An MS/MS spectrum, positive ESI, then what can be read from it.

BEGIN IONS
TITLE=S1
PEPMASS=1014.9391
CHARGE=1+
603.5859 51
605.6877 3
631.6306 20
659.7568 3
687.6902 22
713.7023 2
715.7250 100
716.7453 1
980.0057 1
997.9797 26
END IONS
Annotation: Ion formula probably C65H124NO6+. A better scan would help confirm this. Elutes at 4393 s.

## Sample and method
Organism: Homo sapiens
Acquired on: LTQ Orbitrap Velos
Preparation in this study: Lipids extracted from infected cells; LC-MS on LTQ Orbitrap Velos in positive ionization mode.
Sample metadata: method: lipidomics, positive ionization, LTQ Orbitrap Velos; treatment: icSARS-CoV infection; time: 36 h post-infection; dose: MOI 5; material: cells; strain: 2B4
Project: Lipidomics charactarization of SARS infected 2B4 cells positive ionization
Tags: proteomics
